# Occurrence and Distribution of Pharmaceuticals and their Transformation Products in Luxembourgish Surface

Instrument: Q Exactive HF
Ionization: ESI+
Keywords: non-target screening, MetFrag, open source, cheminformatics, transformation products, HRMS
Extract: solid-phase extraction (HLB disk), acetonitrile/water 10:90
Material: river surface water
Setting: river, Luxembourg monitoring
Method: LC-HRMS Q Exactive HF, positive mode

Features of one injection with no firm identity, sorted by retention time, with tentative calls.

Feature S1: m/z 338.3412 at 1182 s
338.342:55[C22H44NO+ precursor] 303.305:35[C22H39+ loss of H2O + NH3] 149.133:45[C11H17+] 135.117:44[C10H15+] 114.091:49[C6H12NO+] 111.117:53[C8H15+] 109.101:46[C8H13+] 97.101:100[C7H13+] 95.086:56[C7H11+] 83.086:95[C6H11+] 81.070:48[C6H9+] 71.086:53[C5H11+] 69.070:67[C5H9+] 57.070:68[C4H9+]
Assignment: C22H44NO+; most likely C22H43NO as [M+H]+. No structure assigned.

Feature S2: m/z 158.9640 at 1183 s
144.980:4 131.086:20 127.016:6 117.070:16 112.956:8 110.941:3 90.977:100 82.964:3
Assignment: Likely inorganic or metal-containing ion.

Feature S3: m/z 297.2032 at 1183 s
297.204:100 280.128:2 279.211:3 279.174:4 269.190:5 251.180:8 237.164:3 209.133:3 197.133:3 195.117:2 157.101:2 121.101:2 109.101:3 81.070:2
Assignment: Small ions: 81.070 C6H9+.

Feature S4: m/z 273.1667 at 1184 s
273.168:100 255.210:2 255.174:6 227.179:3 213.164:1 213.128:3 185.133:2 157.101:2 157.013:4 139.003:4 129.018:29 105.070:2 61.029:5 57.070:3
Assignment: Small ions: 157.101 C12H13+, 105.070 C8H9+, 61.029 C2H5O2+, 57.070 C4H9+.

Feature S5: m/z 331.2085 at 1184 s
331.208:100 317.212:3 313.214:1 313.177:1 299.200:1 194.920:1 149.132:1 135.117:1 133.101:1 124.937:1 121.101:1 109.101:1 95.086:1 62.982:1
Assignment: Small ions: 149.132 C11H17+, 135.117 C10H15+, 133.101 C10H13+, 121.101 C9H13+, 109.101 C8H13+, 95.086 C7H11+.

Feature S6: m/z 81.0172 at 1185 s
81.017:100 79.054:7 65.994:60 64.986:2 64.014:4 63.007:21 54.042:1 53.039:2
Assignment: Mass differences fit H2O to 63.007.

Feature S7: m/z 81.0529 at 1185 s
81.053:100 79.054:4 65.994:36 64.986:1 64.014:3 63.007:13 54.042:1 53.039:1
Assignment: Best ion formula, uncertain: C5H6N+. The selected precursor is its M+1 isotope peak.

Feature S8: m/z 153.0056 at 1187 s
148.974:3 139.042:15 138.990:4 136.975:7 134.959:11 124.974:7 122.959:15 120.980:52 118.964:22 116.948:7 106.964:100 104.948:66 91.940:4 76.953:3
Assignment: Likely inorganic or metal-containing ion.

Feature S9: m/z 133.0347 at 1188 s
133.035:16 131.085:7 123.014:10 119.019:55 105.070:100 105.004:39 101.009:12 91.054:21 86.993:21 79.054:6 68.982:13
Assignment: Likely magnesium adduct ion: MgC3H9O4+.

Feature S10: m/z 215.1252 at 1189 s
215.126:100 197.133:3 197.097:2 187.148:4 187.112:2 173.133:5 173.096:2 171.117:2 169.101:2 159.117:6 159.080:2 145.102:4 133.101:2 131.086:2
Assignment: No confident match or formula.

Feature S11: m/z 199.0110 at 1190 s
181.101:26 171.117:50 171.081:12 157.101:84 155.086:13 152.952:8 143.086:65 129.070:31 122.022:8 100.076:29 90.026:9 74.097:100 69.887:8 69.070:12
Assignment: Likely nickel adduct ion: NiC4H13O5+. This scan alone may not settle the call.

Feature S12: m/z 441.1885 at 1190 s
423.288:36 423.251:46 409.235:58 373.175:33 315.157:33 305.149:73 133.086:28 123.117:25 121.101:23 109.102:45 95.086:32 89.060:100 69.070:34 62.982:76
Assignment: Best ion formula, uncertain: C23H30NaO7+. This scan alone may not settle the call.

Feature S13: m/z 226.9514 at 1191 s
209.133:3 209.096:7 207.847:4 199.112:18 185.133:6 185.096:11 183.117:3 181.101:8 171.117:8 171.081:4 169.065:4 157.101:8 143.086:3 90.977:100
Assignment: Likely salt cluster ion: C3HO4F3Na3+.

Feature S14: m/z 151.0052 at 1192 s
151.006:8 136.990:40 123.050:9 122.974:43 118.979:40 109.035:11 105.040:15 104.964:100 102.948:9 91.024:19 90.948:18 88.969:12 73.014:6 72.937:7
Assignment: Likely iron adduct ion: FeC3H11O3+.

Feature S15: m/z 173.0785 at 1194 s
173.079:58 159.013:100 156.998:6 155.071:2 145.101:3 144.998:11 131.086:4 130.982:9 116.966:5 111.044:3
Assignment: Best ion formula, uncertain: C6H14NaO4+. Another ion of the same compound would help confirm this. Some main peaks are unassigned, so the spectrum may be mixed.

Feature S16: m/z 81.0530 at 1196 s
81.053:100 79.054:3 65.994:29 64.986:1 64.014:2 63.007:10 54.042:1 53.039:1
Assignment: Best ion formula, uncertain: C5H6N+. The selected precursor is its M+1 isotope peak.

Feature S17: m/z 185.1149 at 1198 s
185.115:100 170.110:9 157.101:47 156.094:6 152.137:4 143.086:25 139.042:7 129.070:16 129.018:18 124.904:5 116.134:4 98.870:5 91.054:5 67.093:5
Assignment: Unknown.

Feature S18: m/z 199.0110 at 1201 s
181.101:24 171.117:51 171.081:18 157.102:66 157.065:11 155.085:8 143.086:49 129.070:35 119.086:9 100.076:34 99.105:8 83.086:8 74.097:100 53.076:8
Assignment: Likely nickel adduct ion: NiC4H13O5+. This scan alone may not settle the call.

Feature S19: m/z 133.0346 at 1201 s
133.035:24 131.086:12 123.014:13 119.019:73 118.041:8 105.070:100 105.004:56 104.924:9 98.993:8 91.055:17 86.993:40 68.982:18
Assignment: Likely magnesium adduct ion: MgC3H9O4+.

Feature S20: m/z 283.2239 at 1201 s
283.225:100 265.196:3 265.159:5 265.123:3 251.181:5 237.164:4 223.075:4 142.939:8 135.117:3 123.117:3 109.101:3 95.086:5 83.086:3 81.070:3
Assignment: Small ions: 83.086 C6H11+, 81.070 C6H9+.

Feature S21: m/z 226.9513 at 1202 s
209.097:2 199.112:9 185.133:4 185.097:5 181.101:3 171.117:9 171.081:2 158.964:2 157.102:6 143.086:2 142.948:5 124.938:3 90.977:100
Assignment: Likely salt cluster ion: C3HO4F3Na3+.

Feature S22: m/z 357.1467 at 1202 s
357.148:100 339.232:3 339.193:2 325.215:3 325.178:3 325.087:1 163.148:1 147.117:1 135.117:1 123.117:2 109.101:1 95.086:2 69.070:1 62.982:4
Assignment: Small ions: 163.148 C12H19+, 147.117 C11H15+, 135.117 C10H15+, 123.117 C9H15+, 109.101 C8H13+, 95.086 C7H11+, 69.070 C5H9+.

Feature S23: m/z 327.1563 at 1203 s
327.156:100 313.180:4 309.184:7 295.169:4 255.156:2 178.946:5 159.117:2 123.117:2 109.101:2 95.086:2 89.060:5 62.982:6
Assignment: Best ion formula, uncertain: C18H24NaO4+. This scan alone may not settle the call.

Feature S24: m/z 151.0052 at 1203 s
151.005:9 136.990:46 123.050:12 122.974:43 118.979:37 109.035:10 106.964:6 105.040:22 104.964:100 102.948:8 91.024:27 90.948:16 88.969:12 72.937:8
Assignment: Likely iron adduct ion: FeC3H11O3+.

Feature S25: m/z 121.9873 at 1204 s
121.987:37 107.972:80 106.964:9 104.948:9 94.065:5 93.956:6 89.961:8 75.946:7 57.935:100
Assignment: Likely inorganic or metal-containing ion.

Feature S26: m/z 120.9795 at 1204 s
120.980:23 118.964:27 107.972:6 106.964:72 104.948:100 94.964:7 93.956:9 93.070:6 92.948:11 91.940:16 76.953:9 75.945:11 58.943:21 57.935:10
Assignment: Likely inorganic or metal-containing ion.

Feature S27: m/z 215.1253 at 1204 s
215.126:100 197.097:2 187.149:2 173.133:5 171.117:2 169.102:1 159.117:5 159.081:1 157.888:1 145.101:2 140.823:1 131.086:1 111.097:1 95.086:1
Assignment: Unassigned.

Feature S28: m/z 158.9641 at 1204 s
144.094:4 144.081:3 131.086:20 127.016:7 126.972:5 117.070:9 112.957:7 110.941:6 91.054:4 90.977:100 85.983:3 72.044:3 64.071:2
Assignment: Likely inorganic or metal-containing ion.

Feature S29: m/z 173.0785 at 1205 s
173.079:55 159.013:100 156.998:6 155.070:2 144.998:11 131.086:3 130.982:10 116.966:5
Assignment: Best ion formula, uncertain: C6H14NaO4+. Another ion of the same compound would help confirm this. Some main peaks are unassigned, so the spectrum may be mixed.
